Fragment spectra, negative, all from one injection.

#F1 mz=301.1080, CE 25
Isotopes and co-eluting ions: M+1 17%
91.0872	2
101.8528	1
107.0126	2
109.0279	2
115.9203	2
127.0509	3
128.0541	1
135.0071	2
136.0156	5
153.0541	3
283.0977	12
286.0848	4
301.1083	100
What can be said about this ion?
Likely formula C17H18O5 ([M-H]-, ion C17H17O5-). Elutes at 1.1 min.
Assigned peaks: 136.0156 = C7H4O3-•; 283.0977 = C17H15O4- (H2O lost); 286.0848 = C16H14O5-•; 301.1083 = C17H17O5- (precursor)

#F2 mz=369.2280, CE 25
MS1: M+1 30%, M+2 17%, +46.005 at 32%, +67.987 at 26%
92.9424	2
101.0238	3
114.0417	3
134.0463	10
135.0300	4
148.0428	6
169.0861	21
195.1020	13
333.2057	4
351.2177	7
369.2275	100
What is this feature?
[M-H]- of C20H34O6; a weak lead is TXB2, CCCCCC(O)C=CC1OC(O)CC(O)C1CC=CCCCC(=O)O or something close to it. Likely class: Fatty Acyls. Elutes at 1.1 min.
Possible structures for C20H34O6 [M-H]- (probability): TXB2, CCCCCC(O)C=CC1OC(O)CC(O)C1CC=CCCCC(=O)O: 0.15; none of these: 0.85
Assigned peaks: 101.0238 = C4H5O3-; 135.0300 = C4H7O5-; 169.0861 = C9H13O3-; 195.1020 = C11H15O3-; 351.2177 = C20H31O5- (H2O lost); 369.2275 = C20H33O6- (precursor)

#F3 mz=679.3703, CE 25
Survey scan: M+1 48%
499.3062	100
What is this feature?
The ion is C36H55O12-. A better scan would help confirm this. Elutes at 1.1 min.
Assigned peaks: 499.3062 = C30H43O6-

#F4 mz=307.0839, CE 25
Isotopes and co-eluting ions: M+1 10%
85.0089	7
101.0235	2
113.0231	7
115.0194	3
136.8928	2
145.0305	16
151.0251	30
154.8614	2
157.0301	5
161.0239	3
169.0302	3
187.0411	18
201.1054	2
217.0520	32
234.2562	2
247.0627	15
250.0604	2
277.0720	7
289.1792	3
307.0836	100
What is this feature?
Losses from the precursor: CH2O to 277.0720, C2H4O2 to 247.0627, C6H10O5 to 145.0305. No formula scored well. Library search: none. Elutes at 1.1 min.

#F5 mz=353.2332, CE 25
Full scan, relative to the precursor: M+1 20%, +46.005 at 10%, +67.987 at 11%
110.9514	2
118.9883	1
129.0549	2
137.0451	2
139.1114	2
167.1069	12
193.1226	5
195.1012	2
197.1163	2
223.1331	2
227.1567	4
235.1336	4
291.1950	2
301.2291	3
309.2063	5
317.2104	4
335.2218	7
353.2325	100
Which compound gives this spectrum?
Likely formula C20H34O5 ([M-H]-, ion C20H33O5-). Elutes at 1.1 min.
Assigned peaks: 129.0549 = C6H9O3-; 137.0451 = C4H9O5-; 167.1069 = C10H15O2-; 193.1226 = C12H17O2-; 223.1331 = C13H19O3-; 235.1336 = C14H19O3-; 309.2063 = C18H29O4- (C2H4O lost); 335.2218 = C20H31O4- (H2O lost); 353.2325 = C20H33O5- (precursor)

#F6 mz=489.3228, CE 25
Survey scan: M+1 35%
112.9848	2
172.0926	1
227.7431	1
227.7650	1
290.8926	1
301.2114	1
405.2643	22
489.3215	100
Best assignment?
Formula candidates: C29H45O6- (score 0.26, explains 37%). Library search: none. Elutes at 1.1 min.

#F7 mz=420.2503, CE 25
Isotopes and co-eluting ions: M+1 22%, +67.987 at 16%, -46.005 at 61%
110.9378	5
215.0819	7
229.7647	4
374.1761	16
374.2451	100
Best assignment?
Tentative composition C22H34N3O5-. A better scan would help confirm this. Elutes at 1.2 min.
Assigned peaks: 215.0819 = C12H11N2O2-; 374.2451 = C21H32N3O3- (CH2O2 lost)

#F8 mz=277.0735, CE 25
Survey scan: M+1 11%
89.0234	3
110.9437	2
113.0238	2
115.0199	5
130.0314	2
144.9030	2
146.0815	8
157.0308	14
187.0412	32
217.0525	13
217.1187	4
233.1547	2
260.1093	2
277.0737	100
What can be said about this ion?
Losses from the precursor: C2H4O2 to 217.0525, C6H10O5 to 115.0199. No formula scored well. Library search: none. Elutes at 1.2 min.

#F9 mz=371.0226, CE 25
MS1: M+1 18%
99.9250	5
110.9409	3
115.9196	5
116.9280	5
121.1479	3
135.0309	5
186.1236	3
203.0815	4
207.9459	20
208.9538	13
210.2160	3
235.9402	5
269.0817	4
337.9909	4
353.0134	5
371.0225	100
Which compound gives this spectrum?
Reads as inorganic or metal-containing ion. Elutes at 1.2 min.

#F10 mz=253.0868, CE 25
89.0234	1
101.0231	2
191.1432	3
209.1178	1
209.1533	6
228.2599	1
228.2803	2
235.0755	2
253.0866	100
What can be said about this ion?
The ion is C16H13O3-. This ion alone may not settle the call. The spectrum may be mixed. Elutes at 1.2 min.

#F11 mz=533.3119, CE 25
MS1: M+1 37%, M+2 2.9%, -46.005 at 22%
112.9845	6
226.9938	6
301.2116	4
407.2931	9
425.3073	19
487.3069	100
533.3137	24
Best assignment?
The ion is C30H45O8-. A better scan would help confirm this. Elutes at 1.2 min.
Assigned peaks: 487.3069 = C29H43O6- (CH2O2 lost); 533.3137 = C30H45O8- (precursor)

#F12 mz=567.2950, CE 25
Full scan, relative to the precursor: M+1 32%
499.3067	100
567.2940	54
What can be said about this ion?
Tentative composition C31H44NaO8-. This ion alone may not settle the call. Elutes at 1.2 min.
Assigned peaks: 499.3067 = C30H43O6- (CHNaO2 lost); 567.2940 = C31H44NaO8- (precursor)

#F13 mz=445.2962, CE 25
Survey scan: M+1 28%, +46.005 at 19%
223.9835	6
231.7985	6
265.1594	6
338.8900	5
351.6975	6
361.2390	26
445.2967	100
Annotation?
Tentative composition C27H41O5-. Elutes at 1.3 min.

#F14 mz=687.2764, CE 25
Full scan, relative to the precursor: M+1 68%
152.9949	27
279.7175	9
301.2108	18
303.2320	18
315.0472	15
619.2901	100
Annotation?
Likely the lipid LPI 20:4 (C29H49O12P, [M-H+HCOONa]-). This ion alone may not settle the call. Elutes at 1.3 min.
Assigned peaks: 303.2320 = C20H31O2-; 619.2901 = C29H48O12P- (CHNaO2 lost)

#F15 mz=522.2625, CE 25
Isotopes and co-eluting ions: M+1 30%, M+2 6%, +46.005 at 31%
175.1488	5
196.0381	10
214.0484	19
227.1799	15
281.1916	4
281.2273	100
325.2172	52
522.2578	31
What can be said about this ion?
A weak lead: LPE 22:7, C27H42NO7P, [M-H]-. Elutes at 1.4 min.
Assigned peaks: 175.1488 = C13H19-; 196.0381 = C5H11NO5P-; 214.0484 = C5H13NO6P-; 227.1799 = C17H23-; 281.1916 = C20H25O-; 281.2273 = C21H29-; 325.2172 = C22H29O2-; 522.2578 = C27H41NO7P- (precursor)

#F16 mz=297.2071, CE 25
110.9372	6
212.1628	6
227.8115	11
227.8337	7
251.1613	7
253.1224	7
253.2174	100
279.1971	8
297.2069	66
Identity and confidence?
Likely formula C17H30O4 ([M-H]-, ion C17H29O4-). The spectrum may be mixed. Elutes at 1.4 min.
Possible structures for C17H30O4 [M-H]- (probability): Nephrosteranic acid, CCCCCCCCCCCC1OC(=O)C(C)C1C(=O)O: 0.09; Acaranoic acid, CCCCCCCCCCC1CC(C(=O)O)C(C)C(=O)O1: 0.04; none of these: 0.87
Assigned peaks: 253.2174 = C16H29O2- (CO2 lost); 279.1971 = C17H27O3- (H2O lost); 297.2069 = C17H29O4- (precursor)

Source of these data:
Source: Mus musculus
Mass spectrometer: Thermo Q Exactive Plus Orbitrap
Method: negative mode, reversed phase C18
Genotype: wild type
Treatment: 24 h fasting then N-acetylcysteine
Time: 3 h NAC
Material: liver
Sample: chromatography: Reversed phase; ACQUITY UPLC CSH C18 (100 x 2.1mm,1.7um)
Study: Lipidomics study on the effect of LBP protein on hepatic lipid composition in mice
